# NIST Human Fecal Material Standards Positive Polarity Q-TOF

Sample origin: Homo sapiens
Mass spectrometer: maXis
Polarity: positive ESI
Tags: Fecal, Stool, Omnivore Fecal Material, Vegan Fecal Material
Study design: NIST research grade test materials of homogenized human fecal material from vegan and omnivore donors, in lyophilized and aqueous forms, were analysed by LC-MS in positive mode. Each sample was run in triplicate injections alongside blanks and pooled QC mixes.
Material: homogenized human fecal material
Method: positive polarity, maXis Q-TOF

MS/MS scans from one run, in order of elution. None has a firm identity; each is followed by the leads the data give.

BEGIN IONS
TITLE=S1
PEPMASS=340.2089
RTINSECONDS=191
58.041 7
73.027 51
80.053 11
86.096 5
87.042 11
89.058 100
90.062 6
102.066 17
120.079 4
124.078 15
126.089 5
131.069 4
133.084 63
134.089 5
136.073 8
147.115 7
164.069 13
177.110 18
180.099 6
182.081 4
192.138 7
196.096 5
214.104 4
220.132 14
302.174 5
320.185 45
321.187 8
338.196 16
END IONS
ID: Candidate ion formulas, none certain: C18H30NO5+, score 0.16. Fragments with one fitting formula: 147.115 C11H15+, 89.058 C4H9O2+, 87.042 C4H7O2+, 73.027 C3H5O2+.

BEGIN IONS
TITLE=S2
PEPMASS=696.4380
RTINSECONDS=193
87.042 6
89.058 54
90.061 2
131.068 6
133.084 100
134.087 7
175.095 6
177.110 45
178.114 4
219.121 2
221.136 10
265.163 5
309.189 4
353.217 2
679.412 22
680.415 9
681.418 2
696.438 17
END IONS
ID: [M+NH4]+ of C30H62O16, probably HO-PEG15-OH, OCCOCCOCCOCCOCCOCCOCCOCCOCCOCCOCCOCCOCCOCCOCCO. Class: Organooxygen compounds.
Structure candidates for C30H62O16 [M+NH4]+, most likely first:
  76% HO-PEG15-OH, OCCOCCOCCOCCOCCOCCOCCOCCOCCOCCOCCOCCOCCOCCOCCO
  24% not listed
Assigned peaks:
  87.042 = C4H7O2+
  89.058 = C4H9O2+ (piece *CCOCCO)
  131.068 = C6H11O3+
  133.084 = C6H13O3+ (piece *CCOCCOCCO)
  175.095 = C8H15O4+
  177.110 = C8H17O4+ (piece *CCOCCOCCOCCO)
  221.136 = C10H21O5+ (piece *CCOCCOCCOCCOCCO)

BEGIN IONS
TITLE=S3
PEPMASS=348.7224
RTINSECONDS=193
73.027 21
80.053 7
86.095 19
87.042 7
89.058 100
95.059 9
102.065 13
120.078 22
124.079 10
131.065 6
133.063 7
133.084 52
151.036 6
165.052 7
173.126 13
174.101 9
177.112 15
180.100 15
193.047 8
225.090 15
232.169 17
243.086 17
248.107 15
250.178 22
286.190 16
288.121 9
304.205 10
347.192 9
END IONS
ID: Fragments with one fitting formula: 95.059 C5H7N2+, 89.058 C4H9O2+, 87.042 C4H7O2+, 86.095 C5H12N+, 73.027 C3H5O2+.

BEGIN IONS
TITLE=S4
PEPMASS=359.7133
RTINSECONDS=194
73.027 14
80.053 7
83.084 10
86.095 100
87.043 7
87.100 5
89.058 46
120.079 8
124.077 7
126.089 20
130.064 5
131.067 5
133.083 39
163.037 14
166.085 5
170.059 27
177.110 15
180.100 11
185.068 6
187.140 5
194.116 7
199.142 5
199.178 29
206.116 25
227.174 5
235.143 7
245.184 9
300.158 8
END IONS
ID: Fragments with one fitting formula: 120.079 C8H10N+, 89.058 C4H9O2+, 87.043 C4H7O2+, 86.095 C5H12N+, 83.084 C6H11+, 73.027 C3H5O2+.

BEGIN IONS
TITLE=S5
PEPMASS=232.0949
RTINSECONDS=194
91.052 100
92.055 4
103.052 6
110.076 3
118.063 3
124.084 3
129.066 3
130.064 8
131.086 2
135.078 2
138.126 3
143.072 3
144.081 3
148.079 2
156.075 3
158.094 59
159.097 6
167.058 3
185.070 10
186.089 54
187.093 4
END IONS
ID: Likely formula C13H13NO3 ([M+H]+, ion C13H14NO3+).
Structure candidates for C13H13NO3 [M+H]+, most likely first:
  9% O=C(O)C(Cc1ccccc1)N1CC=CC1=O (in silico)
  4% O=C(O)C1CCC(=O)N1C=Cc1ccccc1 (in silico)
  4% 1-benzyl-3-oxa-8-azabicyclo[3.2.1]octane-2,4-dione, O=C1OC(=O)C2(Cc3ccccc3)CCC1N2
  83% not listed
Assigned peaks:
  91.052 = C7H7+ loss of C6H7NO3
  103.052 = C8H7+ loss of C5H7NO3
  130.064 = C9H8N+ loss of C4H6O3
  158.094 = C11H12N+ loss of C2H2O3
  186.089 = C12H12NO+ loss of CH2O2

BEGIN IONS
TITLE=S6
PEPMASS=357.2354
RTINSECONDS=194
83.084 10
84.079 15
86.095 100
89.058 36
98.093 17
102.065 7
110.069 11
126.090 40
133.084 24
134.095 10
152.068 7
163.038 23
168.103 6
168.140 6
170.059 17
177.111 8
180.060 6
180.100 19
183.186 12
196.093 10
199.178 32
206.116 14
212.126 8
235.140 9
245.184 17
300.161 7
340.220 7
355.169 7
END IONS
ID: Candidate ion formulas, none certain: C18H33N2O5+, score 0.08. Fragments with one fitting formula: 134.095 C9H12N+, 89.058 C4H9O2+, 86.095 C5H12N+, 84.079 C5H10N+, 83.084 C6H11+.

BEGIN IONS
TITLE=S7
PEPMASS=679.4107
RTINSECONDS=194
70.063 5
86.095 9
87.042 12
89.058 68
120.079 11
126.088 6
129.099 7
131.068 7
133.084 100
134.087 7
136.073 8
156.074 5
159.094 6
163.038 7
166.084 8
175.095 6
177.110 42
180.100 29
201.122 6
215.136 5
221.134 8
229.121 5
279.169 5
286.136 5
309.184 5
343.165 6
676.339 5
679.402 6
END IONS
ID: Tentatively HO-PEG15-OH, OCCOCCOCCOCCOCCOCCOCCOCCOCCOCCOCCOCCOCCOCCOCCO (C30H62O16, [M+H]+).
Structure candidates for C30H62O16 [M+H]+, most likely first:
  68% HO-PEG15-OH, OCCOCCOCCOCCOCCOCCOCCOCCOCCOCCOCCOCCOCCOCCOCCO
  32% not listed
Assigned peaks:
  87.042 = C4H7O2+
  89.058 = C4H9O2+
  131.068 = C6H11O3+
  133.084 = C6H13O3+
  163.038 = C9H7O3+
  175.095 = C8H15O4+
  177.110 = C8H17O4+
  221.134 = C10H21O5+
  229.121 = C15H17O2+
  279.169 = C20H23O+
  343.165 = C24H23O2+
  679.402 = C30H63O16+ precursor

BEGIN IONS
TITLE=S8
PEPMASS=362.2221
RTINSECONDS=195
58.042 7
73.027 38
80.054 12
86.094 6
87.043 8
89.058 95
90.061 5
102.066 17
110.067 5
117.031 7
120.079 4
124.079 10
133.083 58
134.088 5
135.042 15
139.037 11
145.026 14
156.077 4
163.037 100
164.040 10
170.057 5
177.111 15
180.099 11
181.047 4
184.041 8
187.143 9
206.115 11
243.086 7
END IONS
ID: Fragments with one fitting formula: 89.058 C4H9O2+, 87.043 C4H7O2+, 86.094 C5H12N+, 73.027 C3H5O2+.
